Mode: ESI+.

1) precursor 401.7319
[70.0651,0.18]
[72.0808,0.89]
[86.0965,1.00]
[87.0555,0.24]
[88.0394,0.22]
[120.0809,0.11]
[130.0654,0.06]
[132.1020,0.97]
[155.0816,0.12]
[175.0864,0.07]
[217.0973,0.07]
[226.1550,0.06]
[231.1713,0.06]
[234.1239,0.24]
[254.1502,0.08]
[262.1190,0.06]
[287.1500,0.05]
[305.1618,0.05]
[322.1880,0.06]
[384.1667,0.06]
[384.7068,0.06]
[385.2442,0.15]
Fragments with one fitting formula: 132.1020 C6H14NO2+, 88.0394 C3H6NO2+, 87.0555 C3H7N2O+, 86.0965 C5H12N+, 72.0808 C4H10N+. Possible markers: 86.0965 (leucine or isoleucine immonium).

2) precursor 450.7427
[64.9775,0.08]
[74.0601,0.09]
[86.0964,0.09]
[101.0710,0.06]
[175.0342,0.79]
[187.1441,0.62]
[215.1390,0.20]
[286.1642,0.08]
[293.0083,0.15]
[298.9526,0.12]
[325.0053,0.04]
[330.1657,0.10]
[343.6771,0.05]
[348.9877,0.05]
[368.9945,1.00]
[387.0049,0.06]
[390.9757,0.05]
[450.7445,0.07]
Fragments with one fitting formula: 101.0710 C4H9N2O+, 86.0964 C5H12N+, 74.0601 C3H8NO+.

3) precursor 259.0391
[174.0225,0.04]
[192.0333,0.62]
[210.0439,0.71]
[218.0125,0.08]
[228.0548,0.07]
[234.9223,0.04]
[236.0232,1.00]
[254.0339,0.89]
Reads as metal adduct ion.

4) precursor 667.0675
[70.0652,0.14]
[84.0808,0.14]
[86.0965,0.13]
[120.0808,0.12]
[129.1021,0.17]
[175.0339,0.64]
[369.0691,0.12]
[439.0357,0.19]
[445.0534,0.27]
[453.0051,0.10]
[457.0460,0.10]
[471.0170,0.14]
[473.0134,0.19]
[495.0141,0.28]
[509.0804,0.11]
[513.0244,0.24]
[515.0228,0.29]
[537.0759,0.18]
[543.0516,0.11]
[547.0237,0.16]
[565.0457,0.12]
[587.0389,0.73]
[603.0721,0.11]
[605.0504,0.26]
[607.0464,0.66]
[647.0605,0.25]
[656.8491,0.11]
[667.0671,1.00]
Mass differences fit C2H4O2 to 607.0464. Fragments with one fitting formula: 129.1021 C6H13N2O+, 120.0808 C8H10N+, 86.0965 C5H12N+, 84.0808 C5H10N+, 70.0652 C4H8N+. Possible markers: 120.0808 (phenylalanine immonium), 86.0965 (leucine or isoleucine immonium), 84.0808 (lysine or pipecolate immonium).

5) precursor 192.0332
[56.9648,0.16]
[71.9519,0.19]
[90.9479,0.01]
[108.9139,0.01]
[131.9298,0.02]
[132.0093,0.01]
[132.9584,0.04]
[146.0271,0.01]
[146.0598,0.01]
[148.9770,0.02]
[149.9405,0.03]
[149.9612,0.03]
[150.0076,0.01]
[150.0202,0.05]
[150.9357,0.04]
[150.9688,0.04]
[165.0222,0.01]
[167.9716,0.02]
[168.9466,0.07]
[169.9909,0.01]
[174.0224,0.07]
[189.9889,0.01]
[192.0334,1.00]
Reads as inorganic or metal-containing ion.

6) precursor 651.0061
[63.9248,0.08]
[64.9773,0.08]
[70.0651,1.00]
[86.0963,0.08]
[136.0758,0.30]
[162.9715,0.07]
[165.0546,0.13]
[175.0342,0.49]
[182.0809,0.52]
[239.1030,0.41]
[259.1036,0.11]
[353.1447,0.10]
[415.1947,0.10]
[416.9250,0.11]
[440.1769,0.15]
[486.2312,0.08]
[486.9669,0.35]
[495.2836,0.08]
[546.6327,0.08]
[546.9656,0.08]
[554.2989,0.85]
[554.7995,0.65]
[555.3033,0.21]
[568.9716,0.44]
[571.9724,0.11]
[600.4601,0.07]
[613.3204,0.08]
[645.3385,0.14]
Fragments with one fitting formula: 136.0758 C8H10NO+, 86.0963 C5H12N+, 70.0651 C4H8N+. Possible markers: 136.0758 (tyrosine immonium), 70.0651 (proline immonium).

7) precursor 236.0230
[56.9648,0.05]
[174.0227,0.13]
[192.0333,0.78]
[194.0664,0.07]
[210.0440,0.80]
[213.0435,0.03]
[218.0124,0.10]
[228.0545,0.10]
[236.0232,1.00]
Likely calcium adduct ion: CaC9H10NO4+.

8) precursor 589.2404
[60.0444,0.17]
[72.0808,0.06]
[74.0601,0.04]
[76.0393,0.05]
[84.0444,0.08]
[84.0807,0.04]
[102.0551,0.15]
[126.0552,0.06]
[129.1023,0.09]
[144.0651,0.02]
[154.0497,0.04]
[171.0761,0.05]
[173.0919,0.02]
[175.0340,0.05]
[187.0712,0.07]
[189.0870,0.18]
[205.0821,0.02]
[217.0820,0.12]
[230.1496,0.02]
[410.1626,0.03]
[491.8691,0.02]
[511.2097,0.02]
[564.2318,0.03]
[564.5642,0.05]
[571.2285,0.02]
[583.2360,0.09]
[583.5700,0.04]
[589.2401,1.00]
Fragments with one fitting formula: 129.1023 C6H13N2O+, 126.0552 C6H8NO2+, 102.0551 C4H8NO2+, 84.0444 C4H6NO+, 60.0444 C2H6NO+. Possible markers: 84.0444 (glutamate or glutamine fragment). Tentative formulas, best first: C30H33N6O7+, score 0.21.
